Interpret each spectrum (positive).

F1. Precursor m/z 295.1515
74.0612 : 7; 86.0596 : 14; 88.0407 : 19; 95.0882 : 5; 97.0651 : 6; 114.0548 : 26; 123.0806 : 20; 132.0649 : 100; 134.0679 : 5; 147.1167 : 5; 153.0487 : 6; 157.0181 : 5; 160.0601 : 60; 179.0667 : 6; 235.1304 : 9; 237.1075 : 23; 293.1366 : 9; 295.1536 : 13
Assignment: Ion formula probably C14H24NaO5+. The call may need more than this one scan. Some main peaks are unassigned, so the spectrum may be mixed. Eluted at 39 s.

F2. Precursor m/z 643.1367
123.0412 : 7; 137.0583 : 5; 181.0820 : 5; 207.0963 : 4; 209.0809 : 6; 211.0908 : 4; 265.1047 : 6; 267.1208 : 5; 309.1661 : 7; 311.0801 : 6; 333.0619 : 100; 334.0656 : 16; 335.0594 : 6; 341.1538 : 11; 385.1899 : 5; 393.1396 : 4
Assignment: Likely Sulfadimethoxine, COc1cc(NS(=O)(=O)c2ccc(N)cc2)nc(OC)n1 (C12H14N4O4S, [2M+Na]+). Another ion of the same compound would help confirm this. Eluted at 232 s.
Fragment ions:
  m/z 207.0963 C6H12N6NaO+

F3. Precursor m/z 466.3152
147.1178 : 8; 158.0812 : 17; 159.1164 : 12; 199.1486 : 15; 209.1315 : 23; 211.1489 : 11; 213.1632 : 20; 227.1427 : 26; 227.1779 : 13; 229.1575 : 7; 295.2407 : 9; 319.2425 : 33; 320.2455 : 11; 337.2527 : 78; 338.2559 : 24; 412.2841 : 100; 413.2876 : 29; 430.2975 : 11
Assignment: Likely glycocholic acid, CC(CCC(=O)NCC(=O)O)C1CCC2C3C(O)CC4CC(O)CCC4(C)C3CC(O)C12C (C26H43NO6, [M+H]+). Likely class: Steroids and steroid derivatives. Eluted at 285 s.
Chance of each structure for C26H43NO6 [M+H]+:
  0.89 glycocholic acid, CC(CCC(=O)NCC(=O)O)C1CCC2C3C(O)CC4CC(O)CCC4(C)C3CC(O)C12C
  0.11 other
Fragment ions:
  m/z 158.0812 C7H12NO3+ (*C(C)CCC(=O)NCC(=O)O)
  m/z 159.1164 C12H15+
  m/z 199.1486 C15H19+
  m/z 209.1315 C16H17+
  m/z 211.1489 C16H19+
  m/z 213.1632 C16H21+
  m/z 227.1427 C16H19O+
  m/z 319.2425 C24H31+
  m/z 337.2527 C24H33O+
  m/z 412.2841 C26H38NO3+ loss of 3 H2O

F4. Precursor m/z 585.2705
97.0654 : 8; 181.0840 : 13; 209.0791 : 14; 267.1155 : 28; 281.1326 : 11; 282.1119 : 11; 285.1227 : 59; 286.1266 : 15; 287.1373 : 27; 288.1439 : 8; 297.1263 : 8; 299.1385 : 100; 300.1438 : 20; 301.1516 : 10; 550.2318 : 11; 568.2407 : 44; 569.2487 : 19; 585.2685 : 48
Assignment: Ion formula probably C33H37N4O6+. Eluted at 288 s.
Chance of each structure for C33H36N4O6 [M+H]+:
  0.14 C=CC1=C(C)C(=O)NC1=Cc1[nH]c(Cc2[nH]c(C=C3N=C4OCCC4=C3C)c(C)c2CCC(=O)O)c(CCC(=O)O)c1C
  0.13 C=C=c1c(C)c(O)[nH]c1=Cc1[nH]c(Cc2[nH]c(C=c3[nH]c(O)c(C)c3=C=C)c(C)c2CCC(=O)O)c(CCC(=O)O)c1C
  0.11 Lumirubin, C=CC1=C(C)C(=Cc2[nH]c(CC3=C(CCC(=O)O)C4(C)CC=C5C(=CC4=N3)NC(=O)C5C)c(CCC(=O)O)c2C)NC1=O
  0.04 CC=C1C(=Cc2[nH]c(C=c3[nH]c4c(c3CCC(=O)O)CCC3=C(CC)C(=O)N=C3C=4)c(CCC(=O)O)c2C)NC(=O)C1C
  0.58 other
Fragment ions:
  m/z 97.0654 C6H9O+
  m/z 281.1326 C22H17+
  m/z 282.1119 C17H16NO3+
  m/z 285.1227 C16H17N2O3+
  m/z 288.1439 C13H22NO6+
  m/z 297.1263 C22H17O+
  m/z 299.1385 C17H19N2O3+
  m/z 301.1516 C14H23NO6+•
  m/z 550.2318 C33H32N3O5+ loss of H2O + NH3
  m/z 585.2685 C33H37N4O6+ precursor

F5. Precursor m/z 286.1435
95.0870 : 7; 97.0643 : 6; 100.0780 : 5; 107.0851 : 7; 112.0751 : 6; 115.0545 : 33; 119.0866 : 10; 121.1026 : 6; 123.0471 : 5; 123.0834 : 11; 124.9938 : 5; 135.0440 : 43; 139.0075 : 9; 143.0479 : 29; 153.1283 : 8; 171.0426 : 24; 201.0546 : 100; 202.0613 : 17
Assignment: Ion formula probably C17H20NO3+. The call may need more than this one scan. Eluted at 331 s.
Fragment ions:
  m/z 97.0643 C6H9O+
  m/z 107.0851 C8H11+
  m/z 112.0751 C6H10NO+
  m/z 115.0545 C9H7+
  m/z 135.0440 C8H7O2+
  m/z 201.0546 C12H9O3+ loss of C5H11N

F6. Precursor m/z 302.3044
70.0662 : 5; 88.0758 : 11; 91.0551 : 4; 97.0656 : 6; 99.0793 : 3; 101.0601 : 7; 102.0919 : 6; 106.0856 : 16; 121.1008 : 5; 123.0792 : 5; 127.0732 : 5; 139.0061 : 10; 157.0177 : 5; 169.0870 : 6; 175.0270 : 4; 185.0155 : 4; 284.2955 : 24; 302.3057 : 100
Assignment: Ion formula probably C18H40NO2+. Eluted at 356 s.

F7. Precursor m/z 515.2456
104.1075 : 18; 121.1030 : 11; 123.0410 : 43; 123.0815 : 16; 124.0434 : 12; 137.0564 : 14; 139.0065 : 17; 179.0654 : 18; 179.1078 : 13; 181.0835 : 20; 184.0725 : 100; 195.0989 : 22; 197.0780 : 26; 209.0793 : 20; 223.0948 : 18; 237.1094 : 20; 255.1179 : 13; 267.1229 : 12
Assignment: No confident formula. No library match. Eluted at 359 s.

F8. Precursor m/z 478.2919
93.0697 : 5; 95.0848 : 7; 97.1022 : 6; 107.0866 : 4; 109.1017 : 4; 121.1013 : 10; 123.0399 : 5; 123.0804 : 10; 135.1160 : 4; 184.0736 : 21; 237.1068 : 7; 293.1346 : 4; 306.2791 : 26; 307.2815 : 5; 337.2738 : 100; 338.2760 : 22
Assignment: Ion formula probably C23H45NO7P+. Likely class: Glycerophospholipids. Eluted at 373 s.
Fragment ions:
  m/z 93.0697 C7H9+
  m/z 95.0848 C7H11+
  m/z 109.1017 C8H13+
  m/z 135.1160 C10H15+
  m/z 184.0736 C5H15NO4P+
  m/z 306.2791 C20H36NO+
  m/z 337.2738 C21H37O3+

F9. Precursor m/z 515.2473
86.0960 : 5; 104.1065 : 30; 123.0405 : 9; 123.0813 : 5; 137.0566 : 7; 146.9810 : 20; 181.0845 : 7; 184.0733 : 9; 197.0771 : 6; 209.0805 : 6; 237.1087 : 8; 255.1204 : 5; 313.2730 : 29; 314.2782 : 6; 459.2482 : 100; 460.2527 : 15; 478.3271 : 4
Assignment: Fragments with one fitting formula: 104.1065 C5H14NO+, 86.0960 C5H12N+. Commonly read as 104.1065 (choline), though other structures fit. No confident formula. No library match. Eluted at 390 s.

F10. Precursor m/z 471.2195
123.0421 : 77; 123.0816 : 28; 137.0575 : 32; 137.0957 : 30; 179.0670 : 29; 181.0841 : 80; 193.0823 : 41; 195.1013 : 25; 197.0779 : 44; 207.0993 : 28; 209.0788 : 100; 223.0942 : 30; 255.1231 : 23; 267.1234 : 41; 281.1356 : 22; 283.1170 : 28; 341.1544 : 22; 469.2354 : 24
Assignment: No confident formula. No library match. Eluted at 520 s.

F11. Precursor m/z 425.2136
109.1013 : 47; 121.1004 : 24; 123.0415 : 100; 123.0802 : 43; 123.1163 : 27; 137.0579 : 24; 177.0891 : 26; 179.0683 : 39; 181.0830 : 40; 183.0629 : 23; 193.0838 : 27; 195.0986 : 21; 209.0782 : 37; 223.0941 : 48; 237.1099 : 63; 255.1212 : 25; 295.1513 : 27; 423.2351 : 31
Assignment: C20H34NaO8+; most likely C20H34O8 as [M+Na]+. No structure assigned. Eluted at 536 s.
Fragment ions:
  m/z 109.1013 C8H13+
  m/z 123.1163 C9H15+

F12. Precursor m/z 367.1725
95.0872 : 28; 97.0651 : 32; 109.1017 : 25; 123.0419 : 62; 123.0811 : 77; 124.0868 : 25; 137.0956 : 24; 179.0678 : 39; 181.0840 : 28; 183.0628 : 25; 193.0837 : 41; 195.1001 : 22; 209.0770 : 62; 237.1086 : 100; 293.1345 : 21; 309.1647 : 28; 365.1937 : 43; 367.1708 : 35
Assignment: Ion formula probably C17H28NaO7+. The call may need more than this one scan. Eluted at 591 s.
Fragment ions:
  m/z 97.0651 C6H9O+
  m/z 109.1017 C8H13+
  m/z 367.1708 C17H28NaO7+ precursor

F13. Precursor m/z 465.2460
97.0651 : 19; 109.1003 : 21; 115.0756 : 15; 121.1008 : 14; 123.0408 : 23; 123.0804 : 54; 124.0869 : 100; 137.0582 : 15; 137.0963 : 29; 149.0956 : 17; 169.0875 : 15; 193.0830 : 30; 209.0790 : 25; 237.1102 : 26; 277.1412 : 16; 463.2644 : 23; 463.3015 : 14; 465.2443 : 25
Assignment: Fragments with one fitting formula: 149.0956 C10H13O+, 124.0869 C6H10N3+, 115.0756 C6H11O2+, 97.0651 C6H9O+. No confident formula. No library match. Eluted at 650 s.

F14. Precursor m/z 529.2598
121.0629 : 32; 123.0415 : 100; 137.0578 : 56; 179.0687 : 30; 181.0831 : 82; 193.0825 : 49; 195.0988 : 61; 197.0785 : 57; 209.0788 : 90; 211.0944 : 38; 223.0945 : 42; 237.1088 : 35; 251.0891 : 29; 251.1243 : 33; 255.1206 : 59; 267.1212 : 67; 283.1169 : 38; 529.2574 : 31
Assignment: No confident formula. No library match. Eluted at 706 s.

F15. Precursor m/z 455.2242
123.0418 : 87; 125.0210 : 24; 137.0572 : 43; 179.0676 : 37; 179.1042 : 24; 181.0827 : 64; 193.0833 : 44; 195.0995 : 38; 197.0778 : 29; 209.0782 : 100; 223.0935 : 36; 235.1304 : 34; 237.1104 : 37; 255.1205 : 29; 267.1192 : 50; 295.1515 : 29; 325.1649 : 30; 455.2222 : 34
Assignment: C21H36NaO9+; most likely C21H36O9 as [M+Na]+. No structure assigned. A better scan would help confirm this. Eluted at 721 s.
Fragment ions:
  m/z 125.0210 C4H6NaO3+
  m/z 179.1042 C9H16NaO2+
  m/z 325.1649 C17H25O6+
  m/z 455.2222 C21H36NaO9+ precursor

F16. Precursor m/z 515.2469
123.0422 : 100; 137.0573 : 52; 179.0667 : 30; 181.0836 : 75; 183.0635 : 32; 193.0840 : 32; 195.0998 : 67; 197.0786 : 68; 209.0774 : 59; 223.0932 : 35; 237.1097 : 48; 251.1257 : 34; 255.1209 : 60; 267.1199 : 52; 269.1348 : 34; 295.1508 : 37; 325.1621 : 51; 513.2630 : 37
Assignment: Ion formula probably C21H35N6O9+. The call may need more than this one scan. Eluted at 728 s.
Fragment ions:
  m/z 251.1257 C10H15N6O2+
  m/z 325.1621 C13H21N6O4+

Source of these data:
Organism or sample type: Homo sapiens
Acquired on: maXis
Preparation in this study: Plasma extracted with methanol, resuspended in 50% methanol; RP-HPLC C18 column, LC-MS/MS on maXis.
Sample metadata: method: RP-HPLC C18, LC-MS/MS, maXis; material: plasma; dose: 10x dilution; extract: methanol, resuspended in 50% methanol
Project: HE test - plasma - untargeted MS
